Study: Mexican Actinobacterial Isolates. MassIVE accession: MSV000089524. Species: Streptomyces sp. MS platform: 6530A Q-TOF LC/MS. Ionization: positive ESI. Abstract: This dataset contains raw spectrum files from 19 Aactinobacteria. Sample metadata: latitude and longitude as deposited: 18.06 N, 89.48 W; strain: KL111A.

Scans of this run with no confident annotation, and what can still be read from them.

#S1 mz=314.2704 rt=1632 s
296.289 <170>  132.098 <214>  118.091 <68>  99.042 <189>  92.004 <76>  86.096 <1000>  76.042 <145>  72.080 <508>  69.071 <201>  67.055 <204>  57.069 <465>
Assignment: Peaks explained: 86.096 C5H12N+, 72.080 C4H10N+, 67.055 C5H7+, 57.069 C4H9+. C18H36NO3+; most likely C18H35NO3 as [M+H]+. No structure assigned. Estimated probability 0.89.
Candidates for C18H35NO3 [M+H]+, with the chance of each: 2-(dodecanoylamino)-4-methylpentanoic acid, CCCCCCCCCCCC(=O)NC(CC(C)C)C(=O)O 20%; 2-(dodecanoylamino)-3-methylpentanoic acid, CCCCCCCCCCCC(=O)NC(C(=O)O)C(C)CC 5%; something else 75%

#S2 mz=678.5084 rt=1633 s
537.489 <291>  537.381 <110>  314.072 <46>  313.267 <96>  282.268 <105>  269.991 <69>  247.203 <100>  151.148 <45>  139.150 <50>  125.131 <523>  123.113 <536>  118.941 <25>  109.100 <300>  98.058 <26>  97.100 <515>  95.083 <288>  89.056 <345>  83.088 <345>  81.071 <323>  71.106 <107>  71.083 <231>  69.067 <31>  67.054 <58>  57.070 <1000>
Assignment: Losses from the precursor: C2H8NO4P to 537.489. Assigned ions: 125.131 C9H17+, 57.070 C4H9+. Likely the lipid PE 31:0 (C36H72NO8P, [M+H]+). Estimated probability 0.81.

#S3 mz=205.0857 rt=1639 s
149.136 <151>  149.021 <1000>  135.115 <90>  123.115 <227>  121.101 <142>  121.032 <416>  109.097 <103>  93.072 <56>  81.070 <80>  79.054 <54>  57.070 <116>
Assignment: Ion formula C12H13O3+; adduct and structure open. Much of the strong signal is not assigned to this ion.

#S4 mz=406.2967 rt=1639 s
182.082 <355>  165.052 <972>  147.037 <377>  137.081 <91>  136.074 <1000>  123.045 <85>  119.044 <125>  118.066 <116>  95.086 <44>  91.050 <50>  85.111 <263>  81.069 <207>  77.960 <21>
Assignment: Fragment formulas: 182.082 C9H12NO3+, 137.081 C5H13O4+, 136.074 C8H10NO+, 123.045 C7H7O2+, 118.066 C8H8N+, 81.069 C6H9+. [M+H]+ of C24H39NO4; probably Tyr-C15:0, CCCCCCCCCCCCCCC(=O)NC(Cc1ccc(O)cc1)C(=O)O or a near isomer. Much of the strong signal is not assigned to this ion.

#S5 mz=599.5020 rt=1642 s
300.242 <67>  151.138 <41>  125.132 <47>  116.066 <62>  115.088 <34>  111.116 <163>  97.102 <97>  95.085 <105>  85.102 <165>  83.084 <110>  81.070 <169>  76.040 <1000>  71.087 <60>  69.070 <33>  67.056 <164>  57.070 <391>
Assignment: A weak lead: FA 15:0 amide of glycine, C17H33NO3, [2M+H]+. This ion alone may not settle the call. Estimated probability 0.55.

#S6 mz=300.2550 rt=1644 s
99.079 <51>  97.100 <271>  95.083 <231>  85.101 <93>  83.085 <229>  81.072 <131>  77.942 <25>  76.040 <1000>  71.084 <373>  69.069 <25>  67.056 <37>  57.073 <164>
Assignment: Assigned ions: 97.100 C7H13+, 76.040 C2H6NO2+, 71.084 C5H11+. C17H34NO3+; most likely C17H33NO3 as [M+H]+. No structure assigned. Estimated probability 0.98.
Candidates for C17H33NO3 [M+H]+, with the chance of each: Gly-C15:0, CCCCCCCCCCCCCCC(=O)NCC(=O)O 30%; propan-2-yl 2-(dodecanoylamino)acetate, CCCCCCCCCCCC(=O)NCC(=O)OC(C)C 4%; something else 66%

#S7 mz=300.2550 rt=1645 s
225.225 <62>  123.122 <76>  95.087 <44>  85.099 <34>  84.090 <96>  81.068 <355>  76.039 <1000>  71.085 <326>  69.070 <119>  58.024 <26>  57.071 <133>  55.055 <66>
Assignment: C17H34NO3+; most likely C17H33NO3 as [M+H]+. No structure assigned. A better scan would help confirm this. Estimated probability 0.92.
Candidates for C17H33NO3 [M+H]+, with the chance of each: Gly-C15:0, CCCCCCCCCCCCCCC(=O)NCC(=O)O 30%; propan-2-yl 2-(dodecanoylamino)acetate, CCCCCCCCCCCC(=O)NCC(=O)OC(C)C 4%; something else 66%

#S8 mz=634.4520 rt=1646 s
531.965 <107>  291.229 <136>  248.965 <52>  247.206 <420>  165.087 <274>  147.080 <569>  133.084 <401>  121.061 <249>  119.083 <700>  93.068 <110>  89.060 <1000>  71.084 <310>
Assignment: Tentatively Nonoxynol-9, CCCCCCCCCc1ccc(OCCOCCOCCOCCOCCOCCOCCOCCOCCO)cc1 (C33H60O10, [M+NH4]+). A better scan would help confirm this. Estimated probability 0.66.
Candidates for C33H60O10 [M+NH4]+, with the chance of each: Nonoxynol-9, CCCCCCCCCc1ccc(OCCOCCOCCOCCOCCOCCOCCOCCOCCO)cc1 66%; something else 34%

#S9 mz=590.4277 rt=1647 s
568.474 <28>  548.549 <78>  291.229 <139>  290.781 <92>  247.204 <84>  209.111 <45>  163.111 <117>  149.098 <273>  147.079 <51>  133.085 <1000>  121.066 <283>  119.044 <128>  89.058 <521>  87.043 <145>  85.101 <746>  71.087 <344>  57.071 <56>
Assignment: Fragments: 121.066 C8H9O+, 85.101 C6H13+, 71.087 C5H11+. [M+NH4]+ of C31H56O9; a weak lead is CCCCCCCCCc1ccc(OCCOCCOCCOCCOCCOCCOCCOCCO)cc1 or something close to it. Likely class: Phenol ethers. Estimated probability 0.52.
Candidates for C31H56O9 [M+NH4]+, with the chance of each: CCCCCCCCCc1ccc(OCCOCCOCCOCCOCCOCCOCCOCCO)cc1 42%; CCCCCCC(C)(C)c1ccc(OCCOCCOCCOCCOCCOCCOCCOCCO)cc1 7%; CCC(C)CCC(CC)c1ccc(OCCOCCOCCOCCOCCOCCOCCOCCO)cc1 3%; something else 48%

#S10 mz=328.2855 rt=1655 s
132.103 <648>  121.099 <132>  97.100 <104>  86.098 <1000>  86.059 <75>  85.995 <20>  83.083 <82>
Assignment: Assigned ions: 132.103 C6H14NO2+, 97.100 C7H13+, 86.098 C5H12N+. [M+H]+ of C19H37NO3; a weak lead is 4-methyl-2-(tridecanoylamino)pentanoic acid, CCCCCCCCCCCCC(=O)NC(CC(C)C)C(=O)O or something close to it. This structure is predicted, not taken from a compound database. Estimated probability 0.55.
Candidates for C19H37NO3 [M+H]+, with the chance of each: 4-methyl-2-(tridecanoylamino)pentanoic acid, CCCCCCCCCCCCC(=O)NC(CC(C)C)C(=O)O (in silico) 55%; something else 45%

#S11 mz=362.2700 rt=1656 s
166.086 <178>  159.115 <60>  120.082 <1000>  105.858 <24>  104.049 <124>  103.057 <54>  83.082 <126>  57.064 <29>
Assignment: Fragments: 166.086 C9H12NO2+, 120.082 C8H10N+. [M+H]+ of C22H35NO3; a weak lead is methyl (2S)-2-(dodecanoylamino)-3-phenylpropanoate, CCCCCCCCCCCC(=O)NC(Cc1ccccc1)C(=O)OC or something close to it. Estimated probability 0.51.

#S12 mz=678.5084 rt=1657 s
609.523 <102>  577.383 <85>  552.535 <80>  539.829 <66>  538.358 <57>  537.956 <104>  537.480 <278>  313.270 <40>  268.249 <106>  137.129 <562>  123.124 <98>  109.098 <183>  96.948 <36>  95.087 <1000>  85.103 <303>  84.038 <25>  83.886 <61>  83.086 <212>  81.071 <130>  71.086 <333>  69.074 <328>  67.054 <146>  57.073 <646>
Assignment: Ion formula C36H73NO8P+; adduct and structure open. A better scan would help confirm this. Much of the strong signal is not assigned to this ion.

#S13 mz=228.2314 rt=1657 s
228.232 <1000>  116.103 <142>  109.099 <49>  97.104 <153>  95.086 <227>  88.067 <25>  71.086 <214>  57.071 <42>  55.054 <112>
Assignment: Fragment formulas: 109.099 C8H13+, 95.086 C7H11+, 71.086 C5H11+, 55.054 C4H7+. Ion formula probably C14H30NO+. Estimated probability 0.81.

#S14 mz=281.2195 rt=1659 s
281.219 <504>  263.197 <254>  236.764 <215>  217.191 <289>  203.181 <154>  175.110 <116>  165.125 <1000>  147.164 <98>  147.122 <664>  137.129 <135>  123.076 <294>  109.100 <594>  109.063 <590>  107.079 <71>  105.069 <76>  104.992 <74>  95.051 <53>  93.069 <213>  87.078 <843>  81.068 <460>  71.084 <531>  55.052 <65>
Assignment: By mass alone: 71.084 C5H11+.

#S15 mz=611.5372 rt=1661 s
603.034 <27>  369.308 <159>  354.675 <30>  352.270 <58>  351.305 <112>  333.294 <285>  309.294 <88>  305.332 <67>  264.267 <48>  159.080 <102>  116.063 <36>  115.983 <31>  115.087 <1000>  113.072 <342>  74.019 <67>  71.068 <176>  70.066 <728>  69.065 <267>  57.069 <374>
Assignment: Fragments: 369.308 C21H41N2O3+, 159.080 C11H11O+, 115.087 C5H11N2O+, 113.072 C5H9N2O+, 70.066 C4H8N+, 57.069 C4H9+. Ion formula probably C36H71N2O5+. Estimated probability 0.65.
Candidates for C36H70N2O5 [M+H]+, with the chance of each: 5-amino-2-(9-undecanoyloxyicosanoylamino)pentanoic acid, CCCCCCCCCCCC(CCCCCCCC(=O)NC(CCCN)C(=O)O)OC(=O)CCCCCCCCCC 5%; 5-amino-2-(9-decanoyloxyhenicosanoylamino)pentanoic acid, CCCCCCCCCCCCC(CCCCCCCC(=O)NC(CCCN)C(=O)O)OC(=O)CCCCCCCCC 5%; 5-amino-2-(9-dodecanoyloxynonadecanoylamino)pentanoic acid, CCCCCCCCCCCC(=O)OC(CCCCCCCCCC)CCCCCCCC(=O)NC(CCCN)C(=O)O 4%; 5-amino-2-(7-henicosanoyloxydecanoylamino)pentanoic acid, CCCCCCCCCCCCCCCCCCCCC(=O)OC(CCC)CCCCCC(=O)NC(CCCN)C(=O)O 4%; 5-amino-2-(9-tridecanoyloxyoctadecanoylamino)pentanoic acid, CCCCCCCCCCCCC(=O)OC(CCCCCCCCC)CCCCCCCC(=O)NC(CCCN)C(=O)O 3%; something else 79%

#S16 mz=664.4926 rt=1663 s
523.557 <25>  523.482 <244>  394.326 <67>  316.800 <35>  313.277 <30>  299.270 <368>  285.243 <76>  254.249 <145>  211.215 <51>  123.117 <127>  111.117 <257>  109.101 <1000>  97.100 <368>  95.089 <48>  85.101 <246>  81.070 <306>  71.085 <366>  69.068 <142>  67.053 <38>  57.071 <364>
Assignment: Peaks explained: 299.270 C22H35+, 109.101 C8H13+, 97.100 C7H13+, 71.085 C5H11+. Likely the lipid PE 30:0 (C35H70NO8P, [M+H]+). Estimated probability 0.78.

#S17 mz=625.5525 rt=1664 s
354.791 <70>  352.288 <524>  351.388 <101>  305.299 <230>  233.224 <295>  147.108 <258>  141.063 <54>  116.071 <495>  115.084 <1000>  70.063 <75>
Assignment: Ion formula C37H73N2O5+; adduct and structure open. A better scan would help confirm this.

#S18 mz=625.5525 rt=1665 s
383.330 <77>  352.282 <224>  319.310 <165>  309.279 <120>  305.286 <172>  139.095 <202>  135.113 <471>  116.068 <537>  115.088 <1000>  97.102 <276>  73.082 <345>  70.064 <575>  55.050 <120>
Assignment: Fragments: 352.282 C21H38NO3+, 305.286 C21H37O+, 135.113 C5H15N2O2+, 115.088 C5H11N2O+, 97.102 C7H13+, 70.064 C4H8N+. C37H73N2O5+; most likely C37H72N2O5 as [M+H]+. No structure assigned. Estimated probability 0.75.
Candidates for C37H72N2O5 [M+H]+, with the chance of each: 5-amino-2-(9-undecanoyloxyhenicosanoylamino)pentanoic acid, CCCCCCCCCCCCC(CCCCCCCC(=O)NC(CCCN)C(=O)O)OC(=O)CCCCCCCCCC 11%; 5-amino-2-(9-decanoyloxydocosanoylamino)pentanoic acid, CCCCCCCCCCCCCC(CCCCCCCC(=O)NC(CCCN)C(=O)O)OC(=O)CCCCCCCCC 9%; 5-amino-2-(7-docosanoyloxydecanoylamino)pentanoic acid, CCCCCCCCCCCCCCCCCCCCCC(=O)OC(CCC)CCCCCC(=O)NC(CCCN)C(=O)O 7%; 5-amino-2-(9-tridecanoyloxynonadecanoylamino)pentanoic acid, CCCCCCCCCCCCC(=O)OC(CCCCCCCCCC)CCCCCCCC(=O)NC(CCCN)C(=O)O 6%; 5-amino-2-(9-dodecanoyloxyicosanoylamino)pentanoic acid, CCCCCCCCCCCC(=O)OC(CCCCCCCCCCC)CCCCCCCC(=O)NC(CCCN)C(=O)O 6%; something else 61%

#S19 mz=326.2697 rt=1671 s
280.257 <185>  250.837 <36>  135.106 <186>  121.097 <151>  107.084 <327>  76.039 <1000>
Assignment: Fragments: 107.084 C8H11+, 76.039 C2H6NO2+. Ion formula C19H36NO3+; adduct and structure open. Estimated probability 0.96.
Candidates for C19H37NO4 [M+H-H2O]+, with the chance of each: 2-(3-hydroxyheptadecanamido)acetic acid, CCCCCCCCCCCCCCC(O)CC(=O)NCC(=O)O 28%; something else 72%
